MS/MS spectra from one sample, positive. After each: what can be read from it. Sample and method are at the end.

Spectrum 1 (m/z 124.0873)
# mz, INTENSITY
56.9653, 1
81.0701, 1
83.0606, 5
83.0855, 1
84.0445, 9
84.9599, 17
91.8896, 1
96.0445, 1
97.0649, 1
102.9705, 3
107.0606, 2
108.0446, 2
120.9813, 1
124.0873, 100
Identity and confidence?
Best ion formula, uncertain: C6H10N3+. This spectrum alone may not be enough to confirm it. Eluted at 345 s.

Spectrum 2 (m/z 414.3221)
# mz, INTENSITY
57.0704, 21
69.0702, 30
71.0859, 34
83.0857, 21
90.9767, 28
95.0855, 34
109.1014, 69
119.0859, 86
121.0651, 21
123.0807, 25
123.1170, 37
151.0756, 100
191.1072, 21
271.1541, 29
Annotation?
Best ion formula, uncertain: C23H44NO5+. Eluted at 352 s.
Peaks: 57.0704 = C4H9+; 69.0702 = C5H9+; 71.0859 = C5H11+; 83.0857 = C6H11+; 95.0855 = C7H11+; 109.1014 = C8H13+; 119.0859 = C9H11+; 121.0651 = C8H9O+; 123.1170 = C9H15+; 151.0756 = C9H11O2+; 191.1072 = C12H15O2+; 271.1541 = C14H23O5+

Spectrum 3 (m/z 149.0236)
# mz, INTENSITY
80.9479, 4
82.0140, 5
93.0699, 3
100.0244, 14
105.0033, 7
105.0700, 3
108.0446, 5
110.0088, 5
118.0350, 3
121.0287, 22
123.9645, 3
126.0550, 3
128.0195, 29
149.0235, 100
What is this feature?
The ion is C8H5O3+. This scan alone may not settle the call. Eluted at 348 s.

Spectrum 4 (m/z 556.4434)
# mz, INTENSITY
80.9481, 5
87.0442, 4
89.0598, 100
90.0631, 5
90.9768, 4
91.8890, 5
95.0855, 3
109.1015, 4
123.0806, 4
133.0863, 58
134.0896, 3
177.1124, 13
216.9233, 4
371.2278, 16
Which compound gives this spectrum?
Likely Octaethylene glycol monododecyl ether, CCCCCCCCCCCCOCCOCCOCCOCCOCCOCCOCCOCCO or a close isomer (C28H58O9, [M+NH4]+). Likely class: Organooxygen compounds. Eluted at 353 s.
Structure candidates for C28H58O9 [M+NH4]+, most likely first: Octaethylene glycol monododecyl ether, CCCCCCCCCCCCOCCOCCOCCOCCOCCOCCOCCOCCO (0.73); something else (0.27)
Peaks: 89.0598 = C4H9O2+; 133.0863 = C6H13O3+; 177.1124 = C8H17O4+; 371.2278 = C16H35O9+

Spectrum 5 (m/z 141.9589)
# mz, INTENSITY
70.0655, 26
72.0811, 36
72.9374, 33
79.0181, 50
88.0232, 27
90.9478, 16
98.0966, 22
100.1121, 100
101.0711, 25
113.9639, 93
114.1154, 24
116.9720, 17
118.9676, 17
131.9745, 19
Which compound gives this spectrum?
Neutral losses: CO to 113.9639. Formula: undetermined. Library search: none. Eluted at 347 s.

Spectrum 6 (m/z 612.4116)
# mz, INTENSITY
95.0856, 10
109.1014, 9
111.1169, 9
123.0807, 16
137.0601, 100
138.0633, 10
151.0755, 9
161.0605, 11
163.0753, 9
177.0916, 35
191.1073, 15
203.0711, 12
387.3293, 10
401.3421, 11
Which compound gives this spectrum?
Likely formula C33H54O9 ([M+NH4]+, ion C33H58NO9+). Likely class: Prenol lipids. Eluted at 344 s.
Peaks: 95.0856 = C7H11+; 109.1014 = C8H13+; 111.1169 = C8H15+; 137.0601 = C8H9O2+; 151.0755 = C9H11O2+; 161.0605 = C10H9O2+; 163.0753 = C10H11O2+; 177.0916 = C11H13O2+; 191.1073 = C12H15O2+; 203.0711 = C12H11O3+; 401.3421 = C27H45O2+

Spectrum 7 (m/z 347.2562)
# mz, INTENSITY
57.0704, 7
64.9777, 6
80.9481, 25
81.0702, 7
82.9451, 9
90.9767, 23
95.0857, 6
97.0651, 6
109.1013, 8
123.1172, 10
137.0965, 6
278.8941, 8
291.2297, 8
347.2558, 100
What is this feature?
The ion is C20H36NaO3+. Another ion of the same compound would help confirm this. Eluted at 345 s.

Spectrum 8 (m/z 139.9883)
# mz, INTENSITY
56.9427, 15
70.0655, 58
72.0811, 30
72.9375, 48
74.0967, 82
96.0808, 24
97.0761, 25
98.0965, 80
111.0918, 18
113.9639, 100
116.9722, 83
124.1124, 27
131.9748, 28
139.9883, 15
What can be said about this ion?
Likely inorganic or metal-containing ion. This scan alone may not settle the call. Eluted at 345 s.

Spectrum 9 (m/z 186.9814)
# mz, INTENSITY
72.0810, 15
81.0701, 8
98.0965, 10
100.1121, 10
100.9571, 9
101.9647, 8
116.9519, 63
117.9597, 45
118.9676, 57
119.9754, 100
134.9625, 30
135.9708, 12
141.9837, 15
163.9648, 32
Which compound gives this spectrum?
Likely inorganic or metal-containing ion. Eluted at 352 s.

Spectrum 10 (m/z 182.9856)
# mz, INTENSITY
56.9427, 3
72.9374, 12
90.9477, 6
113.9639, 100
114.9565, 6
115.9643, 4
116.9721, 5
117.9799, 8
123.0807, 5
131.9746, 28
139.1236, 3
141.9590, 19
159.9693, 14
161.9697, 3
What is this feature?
Likely inorganic or metal-containing ion. Eluted at 349 s.

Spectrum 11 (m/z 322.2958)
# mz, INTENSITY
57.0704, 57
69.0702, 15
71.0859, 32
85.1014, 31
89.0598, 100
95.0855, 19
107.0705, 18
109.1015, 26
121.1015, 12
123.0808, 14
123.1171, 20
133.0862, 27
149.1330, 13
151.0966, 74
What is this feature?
Tentatively 2-[2-(2-undecoxyethoxy)ethoxy]ethanol, CCCCCCCCCCCOCCOCCOCCO or a related isomer (C17H36O4, [M+NH4]+). Likely class: Organooxygen compounds. Eluted at 344 s.
Structure candidates for C17H36O4 [M+NH4]+, most likely first: 2-[2-(2-undecoxyethoxy)ethoxy]ethanol, CCCCCCCCCCCOCCOCCOCCO (0.68); something else (0.32)
Peaks: 57.0704 = C4H9+; 69.0702 = C5H9+; 71.0859 = C5H11+; 85.1014 = C6H13+; 95.0855 = C7H11+; 107.0705 = C4H11O3+; 109.1015 = C8H13+; 123.1171 = C9H15+; 149.1330 = C11H17+; 151.0966 = C6H15O4+

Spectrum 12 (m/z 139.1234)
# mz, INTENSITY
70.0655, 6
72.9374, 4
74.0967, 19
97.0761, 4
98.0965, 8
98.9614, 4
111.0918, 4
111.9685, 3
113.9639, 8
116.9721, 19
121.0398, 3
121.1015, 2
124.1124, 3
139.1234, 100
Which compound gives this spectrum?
Best ion formula, uncertain: C8H15N2+. This spectrum alone may not be enough to confirm it. Eluted at 347 s.

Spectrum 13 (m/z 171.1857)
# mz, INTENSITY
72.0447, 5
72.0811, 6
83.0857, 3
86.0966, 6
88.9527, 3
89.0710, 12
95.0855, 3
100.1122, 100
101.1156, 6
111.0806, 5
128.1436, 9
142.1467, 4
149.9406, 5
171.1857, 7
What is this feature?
Likely formula C10H22N2 ([M+H]+, ion C10H23N2+). Eluted at 350 s.
Peaks: 72.0811 = C4H10N+; 86.0966 = C5H12N+; 100.1122 = C6H14N+; 128.1436 = C8H18N+; 171.1857 = C10H23N2+ (precursor)

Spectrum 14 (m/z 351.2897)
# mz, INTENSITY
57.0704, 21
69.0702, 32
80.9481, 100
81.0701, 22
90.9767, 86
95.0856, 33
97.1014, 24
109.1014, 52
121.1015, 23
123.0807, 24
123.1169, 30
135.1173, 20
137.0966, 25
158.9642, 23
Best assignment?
Best ion formula, uncertain: C22H39O3+. Eluted at 354 s.
Peaks: 57.0704 = C4H9+; 69.0702 = C5H9+; 81.0701 = C6H9+; 95.0856 = C7H11+; 97.1014 = C7H13+; 109.1014 = C8H13+; 123.1169 = C9H15+; 135.1173 = C10H15+; 137.0966 = C9H13O+

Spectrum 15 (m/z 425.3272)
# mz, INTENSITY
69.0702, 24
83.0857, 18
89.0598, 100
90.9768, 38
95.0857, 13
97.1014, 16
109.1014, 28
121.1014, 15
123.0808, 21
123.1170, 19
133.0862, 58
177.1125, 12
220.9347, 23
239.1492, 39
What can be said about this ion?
Likely formula C25H44O5 ([M+H]+, ion C25H45O5+). This scan alone may not settle the call. Eluted at 355 s.
Peaks: 69.0702 = C5H9+; 83.0857 = C6H11+; 95.0857 = C7H11+; 97.1014 = C7H13+; 109.1014 = C8H13+; 123.1170 = C9H15+

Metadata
Organism: Mus musculus
MS platform: Q Exactive
Study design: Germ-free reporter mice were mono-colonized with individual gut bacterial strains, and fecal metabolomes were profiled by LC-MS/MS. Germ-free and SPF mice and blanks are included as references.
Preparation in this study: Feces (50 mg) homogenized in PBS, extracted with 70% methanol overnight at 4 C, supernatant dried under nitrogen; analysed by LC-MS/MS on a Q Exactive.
Sample: treatment: mono-colonized with Collinsella aerofaciens; material: feces
Study: Mono-Colonized GF Reporter Mice
